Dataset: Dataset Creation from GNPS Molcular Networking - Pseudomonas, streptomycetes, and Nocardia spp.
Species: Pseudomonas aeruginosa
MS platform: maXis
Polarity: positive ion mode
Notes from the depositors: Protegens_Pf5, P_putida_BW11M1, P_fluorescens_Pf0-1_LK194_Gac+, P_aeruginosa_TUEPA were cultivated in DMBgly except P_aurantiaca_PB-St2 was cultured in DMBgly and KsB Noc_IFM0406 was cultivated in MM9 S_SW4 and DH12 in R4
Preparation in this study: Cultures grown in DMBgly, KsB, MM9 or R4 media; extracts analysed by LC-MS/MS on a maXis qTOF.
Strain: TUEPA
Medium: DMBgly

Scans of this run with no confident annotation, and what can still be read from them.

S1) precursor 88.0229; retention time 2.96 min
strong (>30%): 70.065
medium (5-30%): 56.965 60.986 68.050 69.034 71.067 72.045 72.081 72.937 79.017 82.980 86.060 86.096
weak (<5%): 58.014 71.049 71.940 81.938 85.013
Unknown.

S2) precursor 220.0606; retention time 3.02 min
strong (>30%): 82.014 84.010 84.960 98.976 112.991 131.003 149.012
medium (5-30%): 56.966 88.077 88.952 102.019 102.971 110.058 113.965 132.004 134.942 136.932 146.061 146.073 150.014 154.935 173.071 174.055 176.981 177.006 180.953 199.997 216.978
Precursor loses CH2O2 to 174.055, C2H2O3 to 146.061. Fragments with one fitting formula: 102.019 C3H4NO3+.

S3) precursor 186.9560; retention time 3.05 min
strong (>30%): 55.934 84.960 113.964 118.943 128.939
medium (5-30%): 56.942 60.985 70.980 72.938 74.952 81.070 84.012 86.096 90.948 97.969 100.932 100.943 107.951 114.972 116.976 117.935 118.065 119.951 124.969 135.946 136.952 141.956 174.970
Reads as inorganic or metal-containing ion. (p = 0.65)

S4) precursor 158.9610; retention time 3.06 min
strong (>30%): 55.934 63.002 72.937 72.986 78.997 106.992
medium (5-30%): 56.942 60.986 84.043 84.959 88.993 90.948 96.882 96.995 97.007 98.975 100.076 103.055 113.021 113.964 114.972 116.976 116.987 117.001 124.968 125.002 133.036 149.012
Reads as inorganic or metal-containing ion. (p = 0.80)

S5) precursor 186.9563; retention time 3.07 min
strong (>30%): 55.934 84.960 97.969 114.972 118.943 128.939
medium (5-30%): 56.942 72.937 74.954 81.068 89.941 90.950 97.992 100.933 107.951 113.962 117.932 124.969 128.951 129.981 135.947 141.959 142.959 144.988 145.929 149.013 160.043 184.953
Reads as inorganic or metal-containing ion. (p = 0.65)

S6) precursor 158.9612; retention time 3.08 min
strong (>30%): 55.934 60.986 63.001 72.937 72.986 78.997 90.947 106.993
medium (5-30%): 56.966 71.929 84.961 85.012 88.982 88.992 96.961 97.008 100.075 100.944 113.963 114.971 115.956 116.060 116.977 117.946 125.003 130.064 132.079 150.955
Reads as inorganic or metal-containing ion. (p = 0.80)

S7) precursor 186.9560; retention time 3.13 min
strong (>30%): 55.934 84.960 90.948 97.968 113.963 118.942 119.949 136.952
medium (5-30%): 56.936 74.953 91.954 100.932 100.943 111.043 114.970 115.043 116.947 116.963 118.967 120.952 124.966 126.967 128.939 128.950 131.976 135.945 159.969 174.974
Reads as inorganic or metal-containing ion. (p = 0.80)

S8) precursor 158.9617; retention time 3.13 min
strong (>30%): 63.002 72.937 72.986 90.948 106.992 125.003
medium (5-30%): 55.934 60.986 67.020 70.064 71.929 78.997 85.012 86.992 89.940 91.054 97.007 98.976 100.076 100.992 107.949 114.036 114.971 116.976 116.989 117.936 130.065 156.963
Reads as inorganic or metal-containing ion. (p = 0.80)

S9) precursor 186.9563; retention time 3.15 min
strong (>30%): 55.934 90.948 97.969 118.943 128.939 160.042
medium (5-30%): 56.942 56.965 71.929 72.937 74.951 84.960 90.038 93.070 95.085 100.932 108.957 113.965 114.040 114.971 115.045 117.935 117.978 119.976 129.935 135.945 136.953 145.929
Reads as inorganic or metal-containing ion. (p = 0.80)

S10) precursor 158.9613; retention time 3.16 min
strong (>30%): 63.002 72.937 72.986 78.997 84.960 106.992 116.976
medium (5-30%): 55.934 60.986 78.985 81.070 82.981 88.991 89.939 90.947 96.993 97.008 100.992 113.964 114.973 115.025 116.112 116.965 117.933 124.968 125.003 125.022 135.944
Reads as inorganic or metal-containing ion. (p = 0.80)

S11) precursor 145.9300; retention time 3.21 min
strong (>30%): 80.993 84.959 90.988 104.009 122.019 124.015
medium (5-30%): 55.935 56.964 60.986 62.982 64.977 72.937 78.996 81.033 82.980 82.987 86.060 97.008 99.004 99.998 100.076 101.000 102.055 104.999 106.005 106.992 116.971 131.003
Unknown.

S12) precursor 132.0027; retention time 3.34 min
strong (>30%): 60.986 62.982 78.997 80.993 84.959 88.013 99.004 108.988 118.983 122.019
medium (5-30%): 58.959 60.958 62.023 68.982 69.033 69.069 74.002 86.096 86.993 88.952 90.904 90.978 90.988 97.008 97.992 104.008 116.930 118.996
Reads as metal adduct ion. (p = 0.74)

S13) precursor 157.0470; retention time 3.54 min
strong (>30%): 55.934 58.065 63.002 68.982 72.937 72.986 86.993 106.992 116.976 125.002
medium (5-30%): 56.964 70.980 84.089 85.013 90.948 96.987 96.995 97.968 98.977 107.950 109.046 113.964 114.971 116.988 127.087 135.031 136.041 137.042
Precursor loses HF to 137.042.

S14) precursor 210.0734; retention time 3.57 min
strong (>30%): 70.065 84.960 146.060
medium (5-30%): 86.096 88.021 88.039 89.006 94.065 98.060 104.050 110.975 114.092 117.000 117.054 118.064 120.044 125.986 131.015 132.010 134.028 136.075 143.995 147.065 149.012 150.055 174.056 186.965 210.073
Fragments with one fitting formula: 117.054 C5H9O3+, 114.092 C6H12NO+, 98.060 C5H8NO+, 94.065 C6H8N+, 88.039 C3H6NO2+, 86.096 C5H12N+, 70.065 C4H8N+. Often a marker: 70.065 (proline immonium); isomers are possible.

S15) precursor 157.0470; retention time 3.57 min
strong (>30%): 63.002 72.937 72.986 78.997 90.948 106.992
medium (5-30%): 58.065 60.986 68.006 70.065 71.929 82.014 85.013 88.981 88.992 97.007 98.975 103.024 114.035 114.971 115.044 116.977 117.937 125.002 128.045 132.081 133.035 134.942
Precursor loses C2H5NO2 to 82.014.

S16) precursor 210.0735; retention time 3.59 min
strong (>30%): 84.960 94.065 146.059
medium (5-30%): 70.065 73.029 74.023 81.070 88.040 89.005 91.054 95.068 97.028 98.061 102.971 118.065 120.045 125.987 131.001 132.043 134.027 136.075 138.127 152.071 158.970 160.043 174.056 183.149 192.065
Fragments with one fitting formula: 98.061 C5H8NO+, 94.065 C6H8N+, 88.040 C3H6NO2+, 81.070 C6H9+, 73.029 C3H5O2+, 70.065 C4H8N+. Often a marker: 70.065 (proline immonium); isomers are possible.

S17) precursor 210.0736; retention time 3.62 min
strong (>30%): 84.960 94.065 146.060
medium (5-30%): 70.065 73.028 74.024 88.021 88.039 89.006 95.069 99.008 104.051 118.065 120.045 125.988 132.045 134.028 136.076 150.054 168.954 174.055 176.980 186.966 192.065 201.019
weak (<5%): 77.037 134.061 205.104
Fragments with one fitting formula: 99.008 C4H3O3+, 94.065 C6H8N+, 74.024 C2H4NO2+, 73.028 C3H5O2+, 70.065 C4H8N+. Often a marker: 70.065 (proline immonium); isomers are possible.

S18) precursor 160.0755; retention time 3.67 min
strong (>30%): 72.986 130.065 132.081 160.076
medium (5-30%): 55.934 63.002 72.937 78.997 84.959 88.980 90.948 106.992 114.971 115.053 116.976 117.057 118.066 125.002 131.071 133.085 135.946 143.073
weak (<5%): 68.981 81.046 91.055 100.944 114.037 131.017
Composition C10H10NO+; not identified further.

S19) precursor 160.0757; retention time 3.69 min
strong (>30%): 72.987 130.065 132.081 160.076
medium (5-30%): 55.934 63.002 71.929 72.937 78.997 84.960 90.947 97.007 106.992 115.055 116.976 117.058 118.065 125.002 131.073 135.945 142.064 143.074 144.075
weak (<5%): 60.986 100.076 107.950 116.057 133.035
Composition C10H10NO+; not identified further. This scan alone may not settle the call. (p = 0.98).
Peak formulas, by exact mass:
- 115.055 C9H7+ loss of CH3NO
- 117.058 C8H7N+•
- 118.065 C8H8N+ loss of C2H2O
- 130.065 C9H8N+ loss of CH2O
- 131.073 C9H9N+•
- 132.081 C9H10N+ loss of CO
- 143.074 C10H9N+•
- 160.076 C10H10NO+ (precursor)
